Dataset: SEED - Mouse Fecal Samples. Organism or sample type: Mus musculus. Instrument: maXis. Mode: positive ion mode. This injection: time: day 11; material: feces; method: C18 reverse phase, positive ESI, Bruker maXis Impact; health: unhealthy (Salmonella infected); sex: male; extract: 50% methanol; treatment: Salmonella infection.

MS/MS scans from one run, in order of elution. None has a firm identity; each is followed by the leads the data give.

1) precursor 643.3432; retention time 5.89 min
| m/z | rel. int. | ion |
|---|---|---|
| 149.1375 | 5 |  |
| 151.0786 | 9 |  |
| 199.0211 | 8 | C6H8NaO6+ |
| 217.0371 | 7 | C8H9O7+ |
| 259.0922 | 5 |  |
| 465.2991 | 8 |  |
| 467.2596 | 6 |  |
| 467.3150 | 100 | C28H44NaO4+ loss of C6H8O6 |
| 468.3160 | 43 |  |
| 643.3417 | 25 |  |
ID: C34H52NaO10+; most likely C34H52O10 as [M+Na]+. No structure assigned.

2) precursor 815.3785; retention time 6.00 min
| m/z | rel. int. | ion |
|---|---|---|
| 95.0860 | 3 | C7H11+ |
| 165.0901 | 5 | C8H14NaO2+ |
| 199.0265 | 3 | C8H7O6+ |
| 201.0025 | 4 |  |
| 201.1632 | 3 |  |
| 203.0171 | 4 | C5H8NaO7+ |
| 205.1993 | 3 |  |
| 247.1702 | 2 |  |
| 315.0334 | 7 |  |
| 359.0255 | 15 |  |
| 360.0265 | 3 |  |
| 361.0375 | 29 |  |
| 377.0328 | 31 |  |
| 378.0445 | 3 |  |
| 379.0416 | 6 |  |
| 439.3618 | 3 | C30H47O2+ |
| 695.3760 | 4 | C38H56NaO10+ loss of C3H4O5 |
| 815.3815 | 100 | precursor |
ID: Tentatively Betavulgaroside II, CC1(C)CCC2(C(=O)O)CCC3(C)C(=CCC4C5(C)CCC(OC6OC(C(=O)O)C7OC(O)(C(=O)O)C(OCC(=O)O)OC7C6O)C(C)(C)C5CCC43C)C2C1 or a related isomer (C41H60O15, [M+Na]+).
Chance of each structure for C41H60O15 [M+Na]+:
55% Betavulgaroside II, CC1(C)CCC2(C(=O)O)CCC3(C)C(=CCC4C5(C)CCC(OC6OC(C(=O)O)C7OC(O)(C(=O)O)C(OCC(=O)O)OC7C6O)C(C)(C)C5CCC43C)C2C1
45% none of these

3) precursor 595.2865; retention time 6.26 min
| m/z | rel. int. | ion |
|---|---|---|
| 120.9679 | 6 | C2H2O4P+ |
| 123.0437 | 7 |  |
| 176.9915 | 7 |  |
| 203.0504 | 10 |  |
| 265.0118 | 34 |  |
| 283.0196 | 64 |  |
| 284.0241 | 7 |  |
| 313.2740 | 65 | C19H37O3+ |
| 314.2798 | 22 |  |
| 353.2731 | 9 | C21H37O4+ |
| 357.0558 | 7 | C9H19NaO11P+ |
| 357.2794 | 7 |  |
| 399.3258 | 6 |  |
| 415.2237 | 40 | C19H37NaO6P+ loss of C6H12O6 |
| 416.2276 | 11 |  |
| 433.2326 | 27 |  |
| 434.2361 | 8 |  |
| 595.2861 | 100 | precursor |
ID: Likely the lipid LPI 16:0 (C25H49O12P, [M+Na]+).

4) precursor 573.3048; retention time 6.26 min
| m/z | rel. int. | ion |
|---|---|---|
| 85.1022 | 3 |  |
| 95.0858 | 3 |  |
| 98.9860 | 5 | H4O4P+ |
| 142.9380 | 4 |  |
| 155.0117 | 14 | C3H8O5P+ |
| 239.2371 | 6 | C16H31O+ |
| 313.2749 | 100 | C19H37O3+ |
| 314.2783 | 18 |  |
ID: Likely the lipid LPI 16:0 (C25H49O12P, [M+H]+).

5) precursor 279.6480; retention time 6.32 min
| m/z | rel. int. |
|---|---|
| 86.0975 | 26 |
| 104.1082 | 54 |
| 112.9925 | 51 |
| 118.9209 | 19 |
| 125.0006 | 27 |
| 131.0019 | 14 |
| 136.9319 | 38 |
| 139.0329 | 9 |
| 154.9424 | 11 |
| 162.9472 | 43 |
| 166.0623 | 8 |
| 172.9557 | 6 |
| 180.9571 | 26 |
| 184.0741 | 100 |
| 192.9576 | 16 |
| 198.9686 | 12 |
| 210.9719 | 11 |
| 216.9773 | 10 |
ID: Not annotated.

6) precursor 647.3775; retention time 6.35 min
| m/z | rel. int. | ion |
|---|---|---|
| 199.0232 | 3 |  |
| 471.3461 | 100 | C28H48NaO4+ loss of C6H8O6 |
| 472.3480 | 29 |  |
| 473.3507 | 7 |  |
| 647.3768 | 22 | precursor |
ID: C34H56NaO10+; most likely C34H56O10 as [M+Na]+. No structure assigned.

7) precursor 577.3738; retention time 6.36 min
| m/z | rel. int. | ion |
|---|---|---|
| 97.0664 | 24 | C6H9O+ |
| 109.0656 | 26 | C7H9O+ |
| 141.0198 | 61 | C6H5O4+ |
| 149.0981 | 11 | C10H13O+ |
| 159.0292 | 9 | C6H7O5+ |
| 203.1431 | 14 | C14H19O+ |
| 253.1935 | 10 |  |
| 257.1923 | 34 | C18H25O+ |
| 258.1951 | 9 |  |
| 271.2058 | 13 | C19H27O+ |
| 299.2382 | 9 | C21H31O+ |
| 365.3223 | 15 | C27H41+ |
| 366.3254 | 9 |  |
| 383.3323 | 100 | C27H43O+ loss of C6H10O7 |
| 384.3333 | 30 |  |
| 399.3277 | 12 | C27H43O2+ loss of C6H10O6 |
| 401.3418 | 45 | C27H45O2+ loss of C6H8O6 |
| 402.3440 | 19 |  |
ID: C33H53O8+; most likely C33H52O8 as [M+H]+. No structure assigned.

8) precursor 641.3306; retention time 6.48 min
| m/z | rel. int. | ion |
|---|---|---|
| 165.0916 | 100 | C10H13O2+ |
| 166.0910 | 5 |  |
| 199.0280 | 5 |  |
| 315.2252 | 5 |  |
| 463.2811 | 13 | C28H40NaO4+ loss of C6H10O6 |
| 464.2871 | 5 |  |
| 465.2969 | 45 | C28H42NaO4+ loss of C6H8O6 |
| 466.3024 | 22 |  |
| 467.3167 | 5 |  |
| 469.3248 | 5 |  |
| 641.3284 | 9 | precursor |
ID: Best ion formula, uncertain: C34H50NaO10+. This scan alone may not settle the call.

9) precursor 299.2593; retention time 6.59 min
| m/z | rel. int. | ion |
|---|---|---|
| 69.0711 | 25 | C5H9+ |
| 81.0716 | 53 | C6H9+ |
| 83.0873 | 31 | C6H11+ |
| 91.0553 | 26 | C7H7+ |
| 93.0712 | 30 | C7H9+ |
| 95.0870 | 100 | C7H11+ |
| 97.0655 | 21 | C6H9O+ |
| 97.1022 | 38 | C7H13+ |
| 105.0704 | 29 | C8H9+ loss of C10H26O3 |
| 107.0878 | 36 |  |
| 109.1017 | 58 | C8H13+ loss of C10H22O3 |
| 119.0861 | 40 | C9H11+ loss of C9H24O3 |
| 121.1025 | 43 | C9H13+ loss of C9H22O3 |
| 123.1171 | 35 | C9H15+ loss of C9H20O3 |
| 133.1021 | 53 | C10H13+ loss of C8H22O3 |
| 135.1177 | 30 | C10H15+ loss of C8H20O3 |
| 147.1190 | 43 | C11H15+ loss of C7H20O3 |
| 149.1334 | 26 | C11H17+ loss of C7H18O3 |
ID: Tentatively the lipid FA 18:1;O (C18H34O3, [M+H]+).

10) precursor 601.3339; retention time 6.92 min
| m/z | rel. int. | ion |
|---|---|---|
| 71.0851 | 5 | C5H11+ |
| 85.1021 | 4 | C6H13+ |
| 98.9843 | 7 | H4O4P+ |
| 123.1167 | 4 | C9H15+ |
| 155.0115 | 18 | C3H8O5P+ |
| 267.2701 | 4 | C18H35O+ |
| 313.1579 | 50 | C16H26O4P+ |
| 314.1576 | 14 |  |
| 315.1707 | 5 |  |
| 341.3060 | 100 | C21H41O3+ |
| 342.3066 | 10 |  |
| 343.3171 | 3 |  |
ID: Likely the lipid LPI 18:0 (C27H53O12P, [M+H]+).

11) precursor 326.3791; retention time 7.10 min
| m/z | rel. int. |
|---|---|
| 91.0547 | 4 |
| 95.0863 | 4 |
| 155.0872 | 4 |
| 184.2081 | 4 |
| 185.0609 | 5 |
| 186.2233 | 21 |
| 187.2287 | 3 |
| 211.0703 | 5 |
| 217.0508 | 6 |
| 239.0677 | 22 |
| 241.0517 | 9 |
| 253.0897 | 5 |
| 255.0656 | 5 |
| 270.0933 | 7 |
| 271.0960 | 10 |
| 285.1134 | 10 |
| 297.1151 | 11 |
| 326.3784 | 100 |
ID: Composition C22H48N+; not identified further.

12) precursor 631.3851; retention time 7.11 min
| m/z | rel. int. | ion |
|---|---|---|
| 199.0226 | 9 | C6H8NaO6+ |
| 455.3498 | 100 | C28H48NaO3+ loss of C6H8O6 |
| 456.3517 | 30 |  |
| 457.3491 | 4 |  |
| 631.3807 | 17 | precursor |
ID: C34H56NaO9+; most likely C34H56O9 as [M+Na]+. No structure assigned.

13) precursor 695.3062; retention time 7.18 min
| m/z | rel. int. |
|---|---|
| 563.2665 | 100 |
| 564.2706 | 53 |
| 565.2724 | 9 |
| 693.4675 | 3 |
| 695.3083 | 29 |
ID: C39H43N4O8+; most likely C39H42N4O8 as [M+H]+. No structure assigned. This scan alone may not settle the call.
Chance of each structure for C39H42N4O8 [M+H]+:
29% C=Cc1c(C)c2cc3[nH]c(cc4nc(cc5nc(cc1[nH]2)C(C)=C5CCC(=O)OC1OC(CO)C(O)C1O)C(CCC(=O)O)=C4C)c(C)c3C=C
71% none of these

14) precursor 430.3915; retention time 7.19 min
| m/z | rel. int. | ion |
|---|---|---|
| 311.2950 | 100 | C20H39O2+ loss of C5H13NO2 |
| 312.2982 | 22 |  |
| 430.3876 | 11 | precursor |
ID: Tentatively bis(2-hydroxyethyl)-methyl-(2-octadecanoyloxyethyl)azanium, CCCCCCCCCCCCCCCCCC(=O)OCC[N+](C)(CCO)CCO or a related isomer (C25H52NO4, [M]+). This scan alone may not settle the call.
Chance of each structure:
56% bis(2-hydroxyethyl)-methyl-(2-octadecanoyloxyethyl)azanium, CCCCCCCCCCCCCCCCCC(=O)OCC[N+](C)(CCO)CCO as [M]+
3% 2-(2-prop-2-enoxyethoxy)ethyl octadecanoate, C=CCOCCOCCOC(=O)CCCCCCCCCCCCCCCCC as [M+NH4]+
3% 2-[2-[2-(methylamino)ethoxy]ethoxy]ethyl octadecanoate, CCCCCCCCCCCCCCCCCC(=O)OCCOCCOCCNC as [M+H]+
38% none of these

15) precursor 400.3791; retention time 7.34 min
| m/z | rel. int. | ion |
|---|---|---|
| 283.2661 | 4 |  |
| 311.2950 | 100 | C20H39O2+ loss of C4H11NO |
| 312.3006 | 19 |  |
| 313.3112 | 6 | C20H41O2+ loss of C4H9NO |
| 400.3813 | 12 | precursor |
ID: Tentatively 2-hydroxyethyl-dimethyl-(2-octadecanoyloxyethyl)azanium, CCCCCCCCCCCCCCCCCC(=O)OCC[N+](C)(C)CCO or a related isomer (C24H50NO3, [M]+).
Chance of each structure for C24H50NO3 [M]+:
59% 2-hydroxyethyl-dimethyl-(2-octadecanoyloxyethyl)azanium, CCCCCCCCCCCCCCCCCC(=O)OCC[N+](C)(C)CCO
41% none of these

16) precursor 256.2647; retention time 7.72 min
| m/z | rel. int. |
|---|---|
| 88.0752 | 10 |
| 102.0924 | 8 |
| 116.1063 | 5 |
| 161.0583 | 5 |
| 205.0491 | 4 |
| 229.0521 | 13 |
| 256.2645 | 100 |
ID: Best ion formula, uncertain: C16H34NO+.

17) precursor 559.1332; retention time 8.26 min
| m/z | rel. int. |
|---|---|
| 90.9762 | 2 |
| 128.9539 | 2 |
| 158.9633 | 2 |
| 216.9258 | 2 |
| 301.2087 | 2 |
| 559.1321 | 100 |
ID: Reads as siloxane background ion. This scan alone may not settle the call.

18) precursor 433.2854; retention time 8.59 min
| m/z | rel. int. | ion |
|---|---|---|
| 90.9780 | 10 |  |
| 184.8900 | 11 |  |
| 188.1064 | 34 |  |
| 202.1255 | 15 | C13H16NO+ |
| 203.1203 | 23 | C12H15N2O+ |
| 216.1397 | 100 | C14H18NO+ |
| 217.1431 | 11 |  |
| 231.1499 | 44 | C14H19N2O+ |
| 317.1639 | 10 |  |
| 349.1933 | 10 | C22H25N2O2+ loss of C6H12 |
| 375.2079 | 72 | C24H27N2O2+ loss of C4H10 |
| 376.2138 | 26 |  |
| 377.2227 | 39 | C24H29N2O2+ loss of C4H8 |
| 378.2248 | 12 |  |
| 389.2214 | 10 | C25H29N2O2+ loss of C3H8 |
| 391.2444 | 11 |  |
| 416.2676 | 12 |  |
| 433.2847 | 74 | precursor |
ID: [M+H]+ of C28H36N2O2, probably CCOc1ccc2c(c1)C(C)=CC(C)(C)N2c1cc(OCC)cc2c1NC(C)(C)C=C2C. Class: Quinolines and derivatives.
Chance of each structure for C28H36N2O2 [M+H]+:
71% CCOc1ccc2c(c1)C(C)=CC(C)(C)N2c1cc(OCC)cc2c1NC(C)(C)C=C2C
29% none of these

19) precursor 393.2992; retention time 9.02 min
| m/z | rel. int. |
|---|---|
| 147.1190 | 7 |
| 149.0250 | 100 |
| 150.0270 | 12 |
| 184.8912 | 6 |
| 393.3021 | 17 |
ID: Composition C22H42NaO4+; not identified further. This scan alone may not settle the call. Much of the strong signal is not assigned to this ion.

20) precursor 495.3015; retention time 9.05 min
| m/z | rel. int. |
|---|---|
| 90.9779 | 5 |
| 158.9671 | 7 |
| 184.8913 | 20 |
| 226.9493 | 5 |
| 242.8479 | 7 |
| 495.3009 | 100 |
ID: Best ion formula, uncertain: C33H39N2O2+. This scan alone may not settle the call.

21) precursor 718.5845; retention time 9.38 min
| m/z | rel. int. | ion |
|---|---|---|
| 184.0756 | 20 | C12H10NO+ |
| 264.2677 | 16 |  |
| 266.2839 | 7 | C18H36N+ |
| 282.2787 | 22 | C18H36NO+ |
| 283.2832 | 9 |  |
| 284.2973 | 28 | C18H38NO+ |
| 300.2900 | 19 | C18H38NO2+ |
| 301.2981 | 6 |  |
| 318.3026 | 11 | C18H40NO3+ |
| 520.5098 | 18 | C34H66NO2+ loss of C6H14O7 |
| 521.5149 | 6 |  |
| 536.5054 | 8 | C34H66NO3+ loss of C6H14O6 |
| 538.5207 | 100 | C34H68NO3+ loss of C6H12O6 |
| 539.5261 | 48 |  |
| 540.5244 | 9 |  |
| 556.5306 | 62 | C34H70NO4+ loss of C6H10O5 |
| 557.5322 | 22 |  |
| 558.5349 | 10 |  |
ID: Likely the lipid HexCer 34:0;O3 (C40H79NO9, [M+H]+).

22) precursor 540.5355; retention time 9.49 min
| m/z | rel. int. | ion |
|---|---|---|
| 184.8911 | 12 |  |
| 200.9543 | 17 |  |
| 256.2646 | 56 | C16H34NO+ |
| 257.2667 | 13 |  |
| 282.2807 | 21 | C18H36NO+ |
| 283.2658 | 21 | C18H35O2+ |
| 284.2957 | 22 | C18H38NO+ |
| 285.3001 | 8 |  |
| 299.3112 | 5 |  |
| 311.2975 | 42 | C20H39O2+ |
| 312.2973 | 5 |  |
| 537.2611 | 5 |  |
| 537.3114 | 4 |  |
| 537.3437 | 6 |  |
| 537.5725 | 9 |  |
| 537.6141 | 6 |  |
| 538.5989 | 4 |  |
| 540.5352 | 100 | precursor |
ID: Composition C34H70NO3+; not identified further. This scan alone may not settle the call.

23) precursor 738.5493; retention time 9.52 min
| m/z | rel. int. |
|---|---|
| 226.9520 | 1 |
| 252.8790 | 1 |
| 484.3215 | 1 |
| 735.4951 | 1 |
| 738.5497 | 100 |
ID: Best ion formula, uncertain: C40H77NNaO9+. This scan alone may not settle the call.

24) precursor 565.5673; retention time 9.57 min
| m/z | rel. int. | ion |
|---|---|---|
| 158.9657 | 5 |  |
| 226.9532 | 8 |  |
| 281.2971 | 16 | C18H37N2+ |
| 282.2803 | 100 | C18H36NO+ |
| 283.2859 | 20 |  |
| 284.2884 | 3 |  |
| 299.3079 | 21 | C18H39N2O+ |
| 300.3098 | 4 |  |
| 309.3276 | 15 | C20H41N2+ |
| 310.3122 | 89 | C20H40NO+ |
| 311.3169 | 21 |  |
| 327.3394 | 20 | C20H43N2O+ |
| 328.3419 | 7 |  |
| 565.5659 | 5 | precursor |
ID: [M+H]+ of C36H72N2O2; probably N-[2-(hexadecanoylamino)ethyl]octadecanamide, CCCCCCCCCCCCCCCCCC(=O)NCCNC(=O)CCCCCCCCCCCCCCC or a near isomer. Class: Fatty Acyls.
Chance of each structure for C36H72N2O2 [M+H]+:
73% N-[2-(hexadecanoylamino)ethyl]octadecanamide, CCCCCCCCCCCCCCCCCC(=O)NCCNC(=O)CCCCCCCCCCCCCCC
27% none of these

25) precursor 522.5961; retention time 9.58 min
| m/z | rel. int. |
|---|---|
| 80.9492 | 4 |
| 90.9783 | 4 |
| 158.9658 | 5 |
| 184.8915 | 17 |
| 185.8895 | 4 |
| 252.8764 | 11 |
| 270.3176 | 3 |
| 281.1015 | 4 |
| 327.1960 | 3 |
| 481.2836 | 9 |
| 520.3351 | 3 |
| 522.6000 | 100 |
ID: Reads as inorganic or metal-containing ion.
